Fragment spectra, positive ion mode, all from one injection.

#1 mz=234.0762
strong (>30%): 144.993 [C3H6NaO3S+ (C4H11NO lost)]
medium (5-30%): 112.073 [C4H11NNaO+] 186.019 234.076 [C7H17NNaO4S+ (precursor)]
weak (<5%): 56.940 65.931 128.953 136.868 213.133
Annotation: [M+Na]+ of C7H17NO4S; best candidate, uncertain: C[N+](C)(CCO)CCCS(=O)(=O)[O-]. Likely class: Organic sulfonic acids and derivatives. Estimated probability 0.52. RT 17.3 min. CE 35.
Ranked candidates for C7H17NO4S [M+Na]+: C[N+](C)(CCO)CCCS(=O)(=O)[O-]: 52% | something else: 48%

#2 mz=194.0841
strong (>30%): 72.081 [C4H10N+] 123.011 [C3H7O3S+ (C4H9N lost)] 194.084 [C7H16NO3S+ (precursor)]
medium (5-30%): 71.073 135.044 147.080 164.037 [C5H10NO3S+ (C2H6 lost)]
weak (<5%): 70.066 141.021 148.112
Annotation: Tentative composition C7H16NO3S+. Estimated probability 0.77. RT 17.0 min. CE 35.

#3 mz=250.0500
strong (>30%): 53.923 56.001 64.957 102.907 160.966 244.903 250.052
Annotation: Reads as inorganic or metal-containing ion. Estimated probability 0.65. RT 17.4 min. CE 35.

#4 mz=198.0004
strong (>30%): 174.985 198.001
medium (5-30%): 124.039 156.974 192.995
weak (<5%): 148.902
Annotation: Reads as inorganic or metal-containing ion. Estimated probability 0.65. RT 17.6 min. CE 35.

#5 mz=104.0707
strong (>30%): 57.034 [C3H5O+ (CH5NO lost)] 58.066 [C3H8N+ (CH2O2 lost)] 86.061 [C4H8NO+ (H2O lost)] 104.071 [C4H10NO2+ (precursor)]
Annotation: Tentatively 3-aminoisobutanoic acid, CC(CN)C(=O)O or a related isomer (C4H9NO2, [M+H]+). Estimated probability 0.58. RT 17.1 min. CE 35.
Ranked candidates for C4H9NO2 [M+H]+: 3-aminoisobutanoic acid, CC(CN)C(=O)O: 49% | something else: 51%

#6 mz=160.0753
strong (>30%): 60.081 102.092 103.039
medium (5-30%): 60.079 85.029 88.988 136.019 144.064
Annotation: Unassigned. RT 17.0 min. CE 35.

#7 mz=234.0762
strong (>30%): 144.993 [C3H6NaO3S+ (C4H11NO lost)] 234.076 [C7H17NNaO4S+ (precursor)]
medium (5-30%): 112.074 [C4H11NNaO+] 186.020
weak (<5%): 128.954 163.003 169.084 175.801 193.094
Annotation: [M+Na]+ of C7H17NO4S; best candidate, uncertain: C[N+](C)(CCO)CCCS(=O)(=O)[O-]. Likely class: Organic sulfonic acids and derivatives. Estimated probability 0.53. RT 16.9 min. CE 35.
Ranked candidates for C7H17NO4S [M+Na]+: C[N+](C)(CCO)CCCS(=O)(=O)[O-]: 53% | something else: 47%

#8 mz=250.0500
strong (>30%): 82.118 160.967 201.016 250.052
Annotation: Composition C7H17KNO4S+; not identified further. Another ion of the same compound would help confirm this. RT 17.0 min. CE 35.

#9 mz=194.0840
strong (>30%): 72.081 [C4H10N+] 123.011 [C3H7O3S+ (C4H9N lost)] 194.084 [C7H16NO3S+ (precursor)]
medium (5-30%): 71.073 141.021 147.080 164.037 [C5H10NO3S+ (C2H6 lost)]
weak (<5%): 59.050 135.044 148.111
Annotation: Tentative composition C7H16NO3S+. Estimated probability 0.77. RT 17.4 min. CE 35.

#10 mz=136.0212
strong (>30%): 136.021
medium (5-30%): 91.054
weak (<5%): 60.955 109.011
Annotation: Composition C7H6NS+; not identified further. RT 17.5 min. CE 35.

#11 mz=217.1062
strong (>30%): 111.044 [C6H7O2+] 155.070 [C8H11O3+ (C2H6O2 lost)] 173.081 [C8H13O4+ (C2H4O lost)] 217.108 [C10H17O5+ (precursor)]
medium (5-30%): 89.060 [C4H9O2+] 101.060 [C5H9O2+] 129.055 [C6H9O3+ (C4H8O2 lost)] 151.845 186.095
Annotation: Tentatively Lactone G (AA-DEG), O=C1CCCCC(=O)OCCOCCO1 or a related isomer (C10H16O5, [M+H]+). Estimated probability 0.60. RT 17.3 min. CE 35.
Ranked candidates for C10H16O5 [M+H]+: Lactone G (AA-DEG), O=C1CCCCC(=O)OCCOCCO1: 30% | something else: 70%

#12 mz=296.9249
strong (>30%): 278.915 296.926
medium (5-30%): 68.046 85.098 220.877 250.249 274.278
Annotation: Tentative composition C5H7NaO7PS2+. This scan alone may not settle the call. RT 17.0 min. CE 35.

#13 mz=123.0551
strong (>30%): 123.055 [C6H7N2O+ (precursor)]
medium (5-30%): 80.050 [C5H6N+ (HNCO lost)] 81.070 95.086 96.045 [C5H6NO+ (HCN lost)] 106.029 [C6H4NO+ (NH3 lost)]
Annotation: Composition C6H7N2O+; not identified further. Likely class: Pyridines and derivatives. Estimated probability 0.98. RT 17.0 min. CE 35.

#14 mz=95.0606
strong (>30%): 95.061 [C5H7N2+ (precursor)]
medium (5-30%): 67.055 68.050 [C4H6N+ (HCN lost)]
weak (<5%): 54.034 [C3H4N+ (C2H3N lost)] 55.055 [C4H7+ (CN2 lost)] 59.992
Annotation: Likely formula C5H6N2 ([M+H]+, ion C5H7N2+). Estimated probability 0.91. RT 17.4 min. CE 35.
Ranked candidates for C5H6N2 [M+H]+: 2-methylpyrazine, Cc1cnccn1: 25% | 2-methyl-2,3-diazabicyclo[3.1.0]hexa-1(5),3-diene, Cn1ncc2c1C2: 3% | something else: 72%

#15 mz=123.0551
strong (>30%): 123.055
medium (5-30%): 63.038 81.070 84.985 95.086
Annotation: Tentative composition C6H7N2O+. The spectrum may be mixed. RT 17.4 min. CE 35.

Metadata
Source: Mus musculus
MS platform: Thermo Q Exactive Orbitrap
Study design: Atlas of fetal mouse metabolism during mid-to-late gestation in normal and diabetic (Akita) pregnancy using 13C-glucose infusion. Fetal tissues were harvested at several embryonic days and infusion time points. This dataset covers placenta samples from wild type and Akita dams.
This injection: material: placenta; genotype: Akita (diabetic dam); method: HILIC, polarity switching, 13C-glucose tracing; chromatography: HILIC; SeQuant ZIC-HILIC (150 x 2.1mm,5um)
Dataset: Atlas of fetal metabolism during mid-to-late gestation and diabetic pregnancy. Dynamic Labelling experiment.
